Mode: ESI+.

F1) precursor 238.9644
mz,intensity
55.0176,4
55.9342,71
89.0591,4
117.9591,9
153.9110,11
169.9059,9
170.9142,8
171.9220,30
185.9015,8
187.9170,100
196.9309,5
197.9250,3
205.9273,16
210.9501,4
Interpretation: Reads as inorganic or metal-containing ion. (p = 0.80). RT 54 s.

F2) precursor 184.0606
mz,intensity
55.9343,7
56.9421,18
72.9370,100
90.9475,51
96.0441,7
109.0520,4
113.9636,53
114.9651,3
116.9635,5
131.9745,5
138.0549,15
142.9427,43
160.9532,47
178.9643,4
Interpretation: Ion formula C8H10NO4+; adduct and structure open. This scan alone may not settle the call. Some main peaks are unassigned, so the spectrum may be mixed. RT 55 s.

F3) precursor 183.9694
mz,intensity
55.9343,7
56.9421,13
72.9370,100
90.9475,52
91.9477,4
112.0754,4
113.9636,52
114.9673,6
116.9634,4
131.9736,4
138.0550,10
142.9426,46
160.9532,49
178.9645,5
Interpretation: Reads as inorganic or metal-containing ion. (p = 0.80). RT 55 s.

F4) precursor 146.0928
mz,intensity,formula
53.0385,3,
55.0541,100,C4H7+ (CH5N3O2 lost)
59.0490,19,C3H7O+ (C2H5N3O lost)
82.0286,2,
82.0650,10,
83.0490,4,
84.0806,34,
86.0962,2,
100.0756,9,
101.0596,14,
Interpretation: Likely formula C5H11N3O2 ([M+H]+, ion C5H12N3O2+). (p = 0.71). RT 55 s.

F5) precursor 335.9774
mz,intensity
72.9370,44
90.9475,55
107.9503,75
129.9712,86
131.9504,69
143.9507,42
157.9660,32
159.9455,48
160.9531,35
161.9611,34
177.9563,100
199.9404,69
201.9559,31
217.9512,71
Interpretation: Reads as inorganic or metal-containing ion. (p = 0.80). RT 56 s.

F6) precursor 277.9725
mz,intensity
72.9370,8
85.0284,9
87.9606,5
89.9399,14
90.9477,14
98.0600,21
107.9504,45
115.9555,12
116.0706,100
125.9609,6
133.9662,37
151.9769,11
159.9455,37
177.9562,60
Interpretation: Reads as inorganic or metal-containing ion. (p = 0.80). RT 56 s.

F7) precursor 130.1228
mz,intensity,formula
56.0494,11,C3H6N+ (C4H10O lost)
57.0334,3,
57.0698,14,C4H9+ (C3H7NO lost)
67.0540,16,C5H7+ (C2H9NO lost)
70.9416,3,
78.9968,4,
84.0442,17,
84.0806,100,C5H10N+ (C2H6O lost)
85.0646,14,C5H9O+ (C2H7N lost)
97.0074,2,
130.1225,10,precursor
Interpretation: Likely formula C7H15NO ([M+H]+, ion C7H16NO+). (p = 0.88). RT 57 s.

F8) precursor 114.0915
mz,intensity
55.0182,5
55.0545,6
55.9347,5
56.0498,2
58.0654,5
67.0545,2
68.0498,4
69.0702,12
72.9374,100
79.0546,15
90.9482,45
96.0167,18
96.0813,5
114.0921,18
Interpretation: Ion formula C6H12NO+; adduct and structure open. Some main peaks are unassigned, so the spectrum may be mixed. RT 57 s.

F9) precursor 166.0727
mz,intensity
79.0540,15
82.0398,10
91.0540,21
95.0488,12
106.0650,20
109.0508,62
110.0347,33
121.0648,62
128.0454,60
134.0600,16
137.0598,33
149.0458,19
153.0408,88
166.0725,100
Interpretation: Likely formula C6H7N5O ([M+H]+, ion C6H8N5O+). RT 57 s.

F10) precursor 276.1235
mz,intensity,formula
70.0650,11,C4H8N+
84.0442,4,C4H6NO+ (C11H12O3 lost)
85.0284,10,C4H5O2+ (C11H13NO2 lost)
96.0443,27,C5H6NO+ (C10H12O3 lost)
98.0600,26,C5H8NO+ (C10H10O3 lost)
107.9506,4,
114.0549,100,C5H8NO2+ (C10H10O2 lost)
147.0445,5,C9H7O2+ (C6H11NO2 lost)
162.0318,5,
175.0386,8,C10H7O3+ (C5H11NO lost)
180.8887,7,
190.0261,34,C10H6O4+•
205.0497,68,C11H9O4+ (C4H9N lost)
208.8829,5,
Interpretation: [M+H]+ of C15H17NO4; best candidate, uncertain: COc1cc2c(cc1C=CC(=O)N1CCCC1)OCO2. Class: Benzodioxoles. (p = 0.58). RT 58 s.
Chance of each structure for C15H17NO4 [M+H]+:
- COc1cc2c(cc1C=CC(=O)N1CCCC1)OCO2 0.58
- COc1cc(C=CC(=O)N2CCCC2)cc2c1OCO2 0.14
- other 0.28

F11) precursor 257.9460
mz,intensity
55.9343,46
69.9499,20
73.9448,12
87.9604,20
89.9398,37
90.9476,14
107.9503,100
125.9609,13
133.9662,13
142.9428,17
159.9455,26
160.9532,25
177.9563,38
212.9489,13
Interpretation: Reads as inorganic or metal-containing ion. (p = 0.80). RT 58 s.

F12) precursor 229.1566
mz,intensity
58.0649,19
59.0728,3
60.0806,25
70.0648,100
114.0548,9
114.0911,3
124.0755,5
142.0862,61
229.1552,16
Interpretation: No formula scored well. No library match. RT 59 s.

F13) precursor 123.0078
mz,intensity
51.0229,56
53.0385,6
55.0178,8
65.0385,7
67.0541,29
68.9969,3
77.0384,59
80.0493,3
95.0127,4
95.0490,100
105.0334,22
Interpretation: Ion formula probably C6H3O3+. Some main peaks are unassigned, so the spectrum may be mixed. RT 60 s.

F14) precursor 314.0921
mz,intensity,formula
69.0334,3,
70.0650,3,
71.0489,11,C4H7O+
84.0442,2,
85.0283,4,
89.0595,10,C4H9O2+
97.0282,55,C5H5O2+
99.0439,7,C5H7O2+
117.0544,9,C5H9O3+ (C6H7N5OS lost)
134.0961,4,
136.0617,100,C5H6N5+ (C6H10O4S lost)
152.1072,5,C9H14NO+ (C2H2N4O3S lost)
164.0569,6,C6H6N5O+ (C5H10O3S lost)
178.0722,3,
Interpretation: [M+H]+ of C11H15N5O4S; best candidate, uncertain: 5'-Deoxy-5'-(methylsulfinyl)adenosine, C[S+]([O-])CC1OC(n2cnc3c(N)ncnc32)C(O)C1O. Class: 5'-deoxyribonucleosides. (p = 0.69). RT 60 s.
Chance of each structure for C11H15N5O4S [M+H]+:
- 5'-Deoxy-5'-(methylsulfinyl)adenosine, C[S+]([O-])CC1OC(n2cnc3c(N)ncnc32)C(O)C1O 0.69
- other 0.31

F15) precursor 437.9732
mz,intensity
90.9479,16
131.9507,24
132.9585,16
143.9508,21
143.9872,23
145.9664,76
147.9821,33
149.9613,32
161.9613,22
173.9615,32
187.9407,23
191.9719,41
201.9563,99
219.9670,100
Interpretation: Reads as inorganic or metal-containing ion. (p = 0.80). RT 61 s.

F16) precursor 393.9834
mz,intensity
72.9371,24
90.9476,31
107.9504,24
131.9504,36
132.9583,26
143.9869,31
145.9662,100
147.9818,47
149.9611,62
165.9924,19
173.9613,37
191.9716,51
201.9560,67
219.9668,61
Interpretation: Reads as inorganic or metal-containing ion. (p = 0.80). RT 61 s.

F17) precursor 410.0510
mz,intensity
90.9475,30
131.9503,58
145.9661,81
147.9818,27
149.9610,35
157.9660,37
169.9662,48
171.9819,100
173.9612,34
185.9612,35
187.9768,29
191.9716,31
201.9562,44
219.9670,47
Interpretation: Reads as inorganic or metal-containing ion. (p = 0.80). RT 61 s.

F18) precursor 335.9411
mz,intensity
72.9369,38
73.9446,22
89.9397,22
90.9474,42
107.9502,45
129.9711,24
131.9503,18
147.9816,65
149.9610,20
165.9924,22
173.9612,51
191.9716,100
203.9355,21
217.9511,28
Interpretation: Reads as inorganic or metal-containing ion. (p = 0.80). RT 62 s.

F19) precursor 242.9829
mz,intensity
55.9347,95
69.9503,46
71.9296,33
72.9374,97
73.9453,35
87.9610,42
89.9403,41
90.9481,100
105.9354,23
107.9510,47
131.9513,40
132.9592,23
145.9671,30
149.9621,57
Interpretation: Reads as inorganic or metal-containing ion. (p = 0.80). RT 63 s.

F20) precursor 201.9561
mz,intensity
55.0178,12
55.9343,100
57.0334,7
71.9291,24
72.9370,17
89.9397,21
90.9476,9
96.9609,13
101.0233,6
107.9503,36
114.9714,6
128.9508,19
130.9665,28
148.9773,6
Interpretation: Reads as inorganic or metal-containing ion. (p = 0.80). RT 64 s.

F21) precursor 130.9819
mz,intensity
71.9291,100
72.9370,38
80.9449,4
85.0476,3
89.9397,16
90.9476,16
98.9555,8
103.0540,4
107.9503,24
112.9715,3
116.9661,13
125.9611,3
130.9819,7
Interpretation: Reads as inorganic or metal-containing ion. (p = 0.80). RT 64 s.

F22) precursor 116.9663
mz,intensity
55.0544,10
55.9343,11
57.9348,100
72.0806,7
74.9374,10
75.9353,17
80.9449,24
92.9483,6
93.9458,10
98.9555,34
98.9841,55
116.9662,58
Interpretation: Reads as inorganic or metal-containing ion. (p = 0.80). RT 64 s.

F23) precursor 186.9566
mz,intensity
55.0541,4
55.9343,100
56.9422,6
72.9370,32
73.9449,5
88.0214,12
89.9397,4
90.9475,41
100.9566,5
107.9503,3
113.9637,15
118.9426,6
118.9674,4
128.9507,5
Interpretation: Reads as inorganic or metal-containing ion. (p = 0.80). RT 65 s.

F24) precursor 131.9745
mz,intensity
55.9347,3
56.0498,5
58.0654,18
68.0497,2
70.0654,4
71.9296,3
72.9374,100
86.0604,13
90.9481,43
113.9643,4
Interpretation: Reads as inorganic or metal-containing ion. (p = 0.80). RT 65 s.

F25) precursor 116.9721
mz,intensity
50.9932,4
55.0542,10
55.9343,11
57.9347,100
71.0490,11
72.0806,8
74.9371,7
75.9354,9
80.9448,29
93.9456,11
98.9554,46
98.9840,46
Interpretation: Reads as inorganic or metal-containing ion. (p = 0.80). RT 66 s.

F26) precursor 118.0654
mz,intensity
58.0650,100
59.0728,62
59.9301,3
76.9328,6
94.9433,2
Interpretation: Ion formula C8H8N+; adduct and structure open. RT 66 s.

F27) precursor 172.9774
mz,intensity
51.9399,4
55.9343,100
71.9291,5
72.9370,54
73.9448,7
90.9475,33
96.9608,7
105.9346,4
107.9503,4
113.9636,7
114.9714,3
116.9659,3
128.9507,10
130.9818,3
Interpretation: Reads as inorganic or metal-containing ion. (p = 0.80). RT 67 s.

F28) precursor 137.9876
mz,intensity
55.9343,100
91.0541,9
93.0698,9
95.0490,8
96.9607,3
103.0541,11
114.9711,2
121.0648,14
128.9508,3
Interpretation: No formula scored well. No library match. RT 67 s.

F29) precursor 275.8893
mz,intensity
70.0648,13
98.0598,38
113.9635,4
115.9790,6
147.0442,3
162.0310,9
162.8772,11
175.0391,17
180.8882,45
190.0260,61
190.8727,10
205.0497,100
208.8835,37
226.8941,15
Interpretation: Fragments with one fitting formula: 70.0648 C4H8N+. No formula scored well. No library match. RT 68 s.

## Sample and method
Source: Piper
Instrument: Orbitrap ID-X
Preparation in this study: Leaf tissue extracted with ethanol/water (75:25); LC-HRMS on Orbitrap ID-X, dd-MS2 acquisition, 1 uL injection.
Material: leaf
Extract: ethanol/water 75:25
Method: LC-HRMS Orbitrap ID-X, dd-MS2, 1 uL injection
Project: Piper Plants LC-HRMS Screening
